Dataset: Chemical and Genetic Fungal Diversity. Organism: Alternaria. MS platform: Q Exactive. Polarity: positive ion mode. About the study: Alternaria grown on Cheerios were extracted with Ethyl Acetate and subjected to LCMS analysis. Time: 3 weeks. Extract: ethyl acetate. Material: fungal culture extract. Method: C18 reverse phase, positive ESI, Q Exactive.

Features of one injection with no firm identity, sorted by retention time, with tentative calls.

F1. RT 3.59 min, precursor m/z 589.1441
365.076;100
589.144;85 "C31H24ClF2N4O4+ (precursor)"
571.134;70 "C31H22ClF2N4O3+ (loss of H2O)"
525.129;70 "C30H20ClF2N4O+ (loss of CH2O2 + H2O)"
526.114;67 "C30H19ClF2N3O2+ (loss of CH5NO2)"
322.071;57 "C15H15ClN2O4+•"
294.076;50 "C17H12NO4+"
266.081;46 "C16H12NO3+"
337.081;43 "C24H11F2+"
470.085;33
488.096;20
233.044;19
312.085;15 "C15H12N4O4+•"
205.049;15
572.133;13
350.102;12 "C17H19ClN2O4+•"
219.065;12
262.070;11 "C10H15ClN2O4+•"
311.071;11
311.110;10
528.129;10 "C30H21ClF2N3O2+ (loss of CH3NO2)"
527.114;9
Annotation?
Best ion formula, uncertain: C31H24ClF2N4O4+.

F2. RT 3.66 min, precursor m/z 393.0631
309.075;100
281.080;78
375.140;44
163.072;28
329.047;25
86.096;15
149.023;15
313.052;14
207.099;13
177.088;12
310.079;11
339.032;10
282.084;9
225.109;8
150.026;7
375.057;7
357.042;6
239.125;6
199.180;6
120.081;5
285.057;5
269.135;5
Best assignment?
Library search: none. Formula: undetermined. Neutral losses: CH2O2 + H2O to 329.047. By mass alone: 86.096 C5H12N+.

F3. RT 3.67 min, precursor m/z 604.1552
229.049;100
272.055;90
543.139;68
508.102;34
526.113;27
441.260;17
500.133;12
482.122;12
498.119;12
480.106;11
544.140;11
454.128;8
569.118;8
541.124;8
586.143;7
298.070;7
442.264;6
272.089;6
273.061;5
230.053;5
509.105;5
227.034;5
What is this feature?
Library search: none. Formula candidates: C30H26N3O11+, score 0.13.

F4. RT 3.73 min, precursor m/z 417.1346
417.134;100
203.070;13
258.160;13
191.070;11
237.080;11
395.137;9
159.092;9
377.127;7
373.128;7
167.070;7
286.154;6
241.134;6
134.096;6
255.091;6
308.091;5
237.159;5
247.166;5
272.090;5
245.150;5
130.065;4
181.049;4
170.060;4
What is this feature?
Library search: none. Formula: undetermined. By mass alone: 167.070 C9H11O3+, 159.092 C10H11N2+, 134.096 C9H12N+, 130.065 C9H8N+. Commonly read as 159.092 (tryptophan immonium), 130.065 (indole methylene), though other structures fit.

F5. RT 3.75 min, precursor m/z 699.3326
361.161;100 "C18H26NaO6+"
203.104;16 "C11H16NaO2+"
362.165;12
163.036;10 "C7H8NaO3+"
343.151;6 "C18H24NaO5+"
237.079;2
377.126;2
395.136;2
255.090;1
359.116;1
Annotation?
Ion C36H52NaO12+, likely [2M+Na]+ of C18H26O6; structure open. This ion alone may not settle the call.

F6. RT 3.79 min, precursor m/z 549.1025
531.091;100 "C28H19O11+ (loss of H2O)"
273.039;49 "C14H9O6+"
489.081;45 "C26H17O10+ (loss of C2H4O2)"
258.052;41 "C14H10O5+•"
507.090;34
190.062;24 "C11H10O3+•"
259.059;21 "C14H11O5+"
217.049;19 "C12H9O4+"
465.080;19 "C24H17O10+ (loss of C4H4O2)"
532.094;18
463.101;15 "C25H19O9+ (loss of C3H2O3)"
192.041;14 "C10H8O4+•"
377.065;13 "C21H13O7+"
229.049;12 "C13H9O4+"
395.076;12 "C21H15O8+"
191.070;9 "C11H11O3+"
274.045;9
421.091;9 "C23H17O8+"
423.070;8 "C22H15O9+"
490.086;6
419.074;6 "C23H15O8+"
230.057;6
Identity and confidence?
[M+H]+ of C28H20O12; best candidate, uncertain: O=C1CC(CO)Oc2cc3c(-c4c(=O)cc(O)c5c(O)c6c(O)cc(CO)oc6cc45)c(O)cc(O)c3c(O)c21.
Candidates for C28H20O12 [M+H]+, with the chance of each: O=C1CC(CO)Oc2cc3c(-c4c(=O)cc(O)c5c(O)c6c(O)cc(CO)oc6cc45)c(O)cc(O)c3c(O)c21 (0.65) | none of these (0.35)

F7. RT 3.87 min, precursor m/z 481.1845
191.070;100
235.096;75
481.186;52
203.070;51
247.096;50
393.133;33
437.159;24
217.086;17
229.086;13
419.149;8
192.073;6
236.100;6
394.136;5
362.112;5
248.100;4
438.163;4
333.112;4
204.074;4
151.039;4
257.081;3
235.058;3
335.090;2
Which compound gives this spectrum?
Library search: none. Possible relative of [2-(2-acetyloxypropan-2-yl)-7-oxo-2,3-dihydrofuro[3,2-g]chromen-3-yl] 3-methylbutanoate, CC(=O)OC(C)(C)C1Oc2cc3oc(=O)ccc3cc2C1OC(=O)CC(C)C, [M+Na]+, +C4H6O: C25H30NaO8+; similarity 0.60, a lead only. Formula: undetermined.

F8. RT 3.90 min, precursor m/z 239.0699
211.075;100 "C14H11O2+ (loss of CO)"
239.070;74 "C15H11O3+ (precursor)"
198.112;62
183.080;28 "C13H11O+ (loss of C2O2)"
195.080;23 "C14H11O+ (loss of CO2)"
171.080;22
163.072;16
179.049;13 "C13H7O+ (loss of C2H4O2)"
152.062;13 "C12H8+•"
180.056;11 "C13H8O+•"
165.070;10 "C13H9+ (loss of C2H2O3)"
197.080;10
155.049;9 "C11H7O+ (loss of C4H4O2)"
225.054;9 "C14H9O3+ (loss of CH2)"
213.091;8
212.078;8
168.057;7
153.091;6
181.064;6 "C13H9O+ (loss of C2H2O2)"
177.088;5
196.052;5
207.044;4
What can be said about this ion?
Best ion formula, uncertain: C15H11O3+.
